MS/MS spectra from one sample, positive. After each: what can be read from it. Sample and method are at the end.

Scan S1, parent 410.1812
393.1534,100.0%|375.1446,90.5% (C20H23O7+ loss of H2O + NH3)|329.1390,46.0% (C19H21O5+ loss of CH7NO3)|357.1335,45.0% (C20H21O6+ loss of 2 H2O + NH3)|375.1825,36.1%|357.1711,34.7%|347.1499,32.3% (C19H23O6+ loss of CH5NO2)|311.1278,22.1% (C19H19O4+ loss of CH9NO4)|283.1333,18.4% (C18H19O3+)|311.1638,16.7%|315.1239,16.5% (C18H19O5+ loss of C2H9NO3)|301.1439,15.6% (C18H21O4+)|241.1227,15.2% (C16H17O2+)|329.1749,15.1%|392.1702,14.2% (C20H26NO7+ loss of H2O)|339.1585,14.0%|269.1509,13.4%|365.1621,12.5%|339.1225,12.5% (C20H19O5+ loss of H9NO3)|269.1223,12.3%|333.1343,11.9% (C18H21O6+ loss of C2H7NO2)|287.1286,11.6% (C17H19O4+)|135.0811,11.5% (C9H11O+)|315.1600,11.5% (C19H23O4+ loss of CH5NO4)|285.1480,11.2% (C18H21O3+)|297.1495,10.8% (C19H21O3+)|183.1174,10.6% (C14H15+)|267.1378,10.6% (C18H19O2+)
-> Likely formula C20H24O8 ([M+NH4]+, ion C20H28NO8+). (p = 0.95). It comes off at 4.5 min.

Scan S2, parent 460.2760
117.0548,100.0% (C5H9O3+)|89.0599,49.0% (C4H9O2+ (piece *CCOCCO))|133.0861,34.2% (C6H13O3+ (piece *CCOCCOCCO))|161.0811,11.0% (C7H13O4+)|177.1124,7.8% (C8H17O4+ (piece *CCOCCOCCOCCO))|87.0442,5.8% (C4H7O2+)|443.2416,3.9%
-> Likely COC(=O)COCCOCCOCCOCCOCCOCCOCCOCCO (C19H38O11, [M+NH4]+). Class: Carboxylic acids and derivatives. (p = 0.74). It comes off at 4.5 min.
Candidates for C19H38O11 [M+NH4]+, with the chance of each: COC(=O)COCCOCCOCCOCCOCCOCCOCCOCCO 74% | O=C(O)CCOCCOCCOCCOCCOCCOCCOCCOCCO 5% | not listed 21%

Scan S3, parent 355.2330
143.1070,100.0% (C8H15O2+)|89.0599,89.1% (C4H9O2+)|338.1638,82.0%|99.0806,76.4% (C6H11O+)|133.0861,72.1% (C6H13O3+)|81.0702,71.2% (C6H9+)|320.1557,53.5%|355.2350,49.7% (C16H35O8+ precursor)|338.1274,38.8%|87.0442,38.3% (C4H7O2+)|320.1177,36.4%|130.0656,34.4%|187.1331,28.8% (C10H19O3+)|302.1449,26.8%|310.1676,18.6%|274.1485,18.3%|319.1545,18.3%|109.0650,18.2% (C7H9O+)|292.1230,17.8%|133.1009,17.4% (C10H13+)|79.0547,17.3% (C6H7+)|161.0968,17.2% (C11H13O+)|292.1573,17.1%|337.1714,16.9%|301.1416,16.4%|107.0856,16.1% (C8H11+)|83.0857,15.9% (C6H11+)|145.1013,14.9% (C11H13+)
-> Likely formula C16H34O8 ([M+H]+, ion C16H35O8+). Class: Organooxygen compounds. A better scan would help confirm this. (p = 0.92). It comes off at 4.4 min.
Candidates for C16H34O8 [M+H]+, with the chance of each: CCC(CO)(COCCOCCO)COCCOCCOCCO (in silico) 13% | not listed 87%

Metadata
Source given for the study: Ocean Environmental Samples
Instrument: Q Exactive
Method: Q Exactive
Title: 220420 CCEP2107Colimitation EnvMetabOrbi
